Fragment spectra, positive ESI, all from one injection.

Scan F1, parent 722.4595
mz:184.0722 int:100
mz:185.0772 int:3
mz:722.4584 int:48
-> Tentatively the lipid PC 28:2;O3 (C36H68NO11P, [M+H]+). (p = 0.69). Retention 8.9 min.
Peaks: m/z 722.4584 precursor; m/z 184.0722 C5H15NO4P+

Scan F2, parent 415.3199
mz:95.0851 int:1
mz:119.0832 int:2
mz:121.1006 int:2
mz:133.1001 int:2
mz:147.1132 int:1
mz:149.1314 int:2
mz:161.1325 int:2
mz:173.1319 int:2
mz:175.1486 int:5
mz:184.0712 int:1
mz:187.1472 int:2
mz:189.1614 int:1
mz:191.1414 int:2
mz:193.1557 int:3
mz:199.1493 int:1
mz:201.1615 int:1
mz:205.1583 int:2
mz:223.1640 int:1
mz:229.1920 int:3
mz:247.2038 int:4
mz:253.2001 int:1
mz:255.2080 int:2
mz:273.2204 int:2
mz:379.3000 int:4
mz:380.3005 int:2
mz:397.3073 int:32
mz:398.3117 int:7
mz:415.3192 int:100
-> C27H43O3+; most likely C27H42O3 as [M+H]+. No structure assigned. (p = 0.85). Retention 8.9 min.
Peaks: m/z 415.3192 precursor; m/z 397.3073 C27H41O2+ (loss of H2O); m/z 273.2204 C19H29O+; m/z 255.2080 C19H27+; m/z 247.2038 C17H27O+; m/z 205.1583 C14H21O+; m/z 191.1414 C13H19O+; m/z 187.1472 C14H19+; m/z 173.1319 C13H17+; m/z 149.1314 C11H17+; m/z 133.1001 C10H13+

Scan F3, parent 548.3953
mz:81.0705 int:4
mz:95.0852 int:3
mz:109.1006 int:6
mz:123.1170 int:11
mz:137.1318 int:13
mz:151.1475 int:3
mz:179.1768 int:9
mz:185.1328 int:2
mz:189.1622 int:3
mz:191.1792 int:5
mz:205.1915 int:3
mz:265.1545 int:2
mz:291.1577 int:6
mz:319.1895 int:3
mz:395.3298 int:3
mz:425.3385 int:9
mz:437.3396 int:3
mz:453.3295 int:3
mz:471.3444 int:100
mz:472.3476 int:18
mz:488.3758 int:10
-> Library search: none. No confident formula. By mass alone: 137.1318 C10H17+, 109.1006 C8H13+. Retention 8.9 min.

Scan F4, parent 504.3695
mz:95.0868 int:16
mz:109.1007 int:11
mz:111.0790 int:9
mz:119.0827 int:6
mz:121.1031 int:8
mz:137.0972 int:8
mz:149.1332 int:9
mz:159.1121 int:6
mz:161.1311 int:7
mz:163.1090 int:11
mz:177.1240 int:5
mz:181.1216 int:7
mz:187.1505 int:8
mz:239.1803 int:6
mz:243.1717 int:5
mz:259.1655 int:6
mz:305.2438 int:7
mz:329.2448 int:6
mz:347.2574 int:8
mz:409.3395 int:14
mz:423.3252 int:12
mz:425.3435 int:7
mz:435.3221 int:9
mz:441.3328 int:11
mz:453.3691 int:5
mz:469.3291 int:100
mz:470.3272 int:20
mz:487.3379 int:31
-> Best ion formula, uncertain: C30H50NO5+. This scan alone may not settle the call. (p = 0.82). Retention 8.9 min.
Ranked candidates for C30H46O5 [M+NH4]+: Quillaic acid, CC1(C)CCC2(C(=O)O)C(O)CC3(C)C(=CCC4C5(C)CCC(O)C(C)(C=O)C5CCC43C)C2C1, p=17%; Bassic acid, CC1(C)CCC2(C(=O)O)CCC3(C)C(=CCC4C5(C)CC(O)C(O)C(C)(CO)C5=CCC43C)C2C1, p=4%; 21-Hydroxygypsogenin, CC1(C)CC2C3=CCC4C5(C)CCC(O)C(C)(C=O)C5CCC4(C)C3(C)CCC2(C(=O)O)CC1O, p=4%; CC1C(=O)CC2(C(=O)O)CCC3(C)C(=CCC4C5(C)C(O)CC(O)C(C)(C)C5CCC43C)C2C1C, p=3%; none of these, p=72%
Peaks: m/z 487.3379 C30H47O5+ (loss of NH3); m/z 469.3291 C30H45O4+ (loss of H2O + NH3); m/z 441.3328 C29H45O3+ (loss of CH5NO2); m/z 347.2574 C22H35O3+; m/z 329.2448 C22H33O2+; m/z 243.1717 C17H23O+; m/z 181.1216 C11H17O2+; m/z 111.0790 C7H11O+; m/z 109.1007 C8H13+

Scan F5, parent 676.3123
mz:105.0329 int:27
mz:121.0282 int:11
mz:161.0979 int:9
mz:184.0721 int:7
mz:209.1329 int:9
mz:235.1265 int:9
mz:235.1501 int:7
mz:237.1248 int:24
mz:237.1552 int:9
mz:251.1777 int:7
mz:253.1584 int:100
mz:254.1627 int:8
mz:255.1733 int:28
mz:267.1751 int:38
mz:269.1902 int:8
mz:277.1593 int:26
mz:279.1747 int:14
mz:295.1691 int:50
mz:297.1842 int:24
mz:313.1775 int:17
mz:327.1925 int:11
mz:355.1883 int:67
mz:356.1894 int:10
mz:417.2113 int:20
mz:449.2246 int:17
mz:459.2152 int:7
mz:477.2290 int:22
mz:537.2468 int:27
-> Best ion formula, uncertain: C38H46NO10+. (p = 0.53). Retention 9.0 min.
Peaks: m/z 459.2152 C29H31O5+; m/z 449.2246 C35H29+; m/z 417.2113 C23H31NO6+•; m/z 355.1883 C22H27O4+; m/z 327.1925 C21H27O3+; m/z 313.1775 C20H25O3+; m/z 297.1842 C20H25O2+; m/z 255.1733 C18H23O+; m/z 251.1777 C19H23+; m/z 237.1248 C17H17O+; m/z 121.0282 C7H5O2+; m/z 105.0329 C7H5O+

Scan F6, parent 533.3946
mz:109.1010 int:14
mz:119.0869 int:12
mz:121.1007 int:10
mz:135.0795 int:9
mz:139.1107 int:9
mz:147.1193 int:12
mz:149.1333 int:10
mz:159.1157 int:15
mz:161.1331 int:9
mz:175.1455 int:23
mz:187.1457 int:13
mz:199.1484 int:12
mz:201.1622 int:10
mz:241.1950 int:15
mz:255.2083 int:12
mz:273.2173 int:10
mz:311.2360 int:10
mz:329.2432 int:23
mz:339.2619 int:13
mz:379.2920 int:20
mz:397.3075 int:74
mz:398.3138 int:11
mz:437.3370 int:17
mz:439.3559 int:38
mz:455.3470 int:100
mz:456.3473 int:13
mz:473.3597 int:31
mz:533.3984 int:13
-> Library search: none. No confident formula. Neutral losses: C6H6 to 455.3470. By mass alone: 159.1157 C12H15+, 139.1107 C9H15O+, 135.0795 C9H11O+, 109.1010 C8H13+. Retention 9.0 min.

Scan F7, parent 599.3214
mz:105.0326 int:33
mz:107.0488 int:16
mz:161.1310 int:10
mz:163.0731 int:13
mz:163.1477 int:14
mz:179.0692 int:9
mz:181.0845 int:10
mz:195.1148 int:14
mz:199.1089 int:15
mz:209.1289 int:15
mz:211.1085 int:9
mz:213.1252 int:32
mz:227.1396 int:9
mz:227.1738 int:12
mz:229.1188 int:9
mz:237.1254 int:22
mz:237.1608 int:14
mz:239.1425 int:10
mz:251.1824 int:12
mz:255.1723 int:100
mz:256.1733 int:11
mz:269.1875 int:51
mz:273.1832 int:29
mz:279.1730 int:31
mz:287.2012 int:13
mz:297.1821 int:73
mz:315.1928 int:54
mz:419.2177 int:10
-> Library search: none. No confident formula. By mass alone: 163.1477 C12H19+, 107.0488 C7H7O+. Retention 9.0 min.

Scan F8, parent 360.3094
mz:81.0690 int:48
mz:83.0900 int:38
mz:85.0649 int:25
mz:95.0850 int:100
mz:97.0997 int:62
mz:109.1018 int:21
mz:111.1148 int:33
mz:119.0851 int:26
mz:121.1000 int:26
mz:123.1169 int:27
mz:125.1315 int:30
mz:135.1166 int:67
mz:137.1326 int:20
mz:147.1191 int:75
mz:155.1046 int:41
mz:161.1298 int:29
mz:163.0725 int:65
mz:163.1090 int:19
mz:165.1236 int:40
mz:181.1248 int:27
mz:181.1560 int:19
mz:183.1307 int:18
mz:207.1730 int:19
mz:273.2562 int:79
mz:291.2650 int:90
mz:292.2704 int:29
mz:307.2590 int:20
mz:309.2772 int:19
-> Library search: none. No confident formula. By mass alone: 135.1166 C10H15+, 125.1315 C9H17+, 119.0851 C9H11+, 95.0850 C7H11+, 85.0649 C5H9O+, 81.0690 C6H9+. Retention 9.1 min.

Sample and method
Source: Euphorbia acanthothamnos
Mass spectrometer: maXis
Setting: botanical garden greenhouse
Method: LC-MS/MS reverse phase C18, ESI positive, qTOF maXis II
Material: whole plant, pooled specimens
Extract: ethyl acetate then acetonitrile
Title: Metabolomic profiles of 43 Euphorbia species
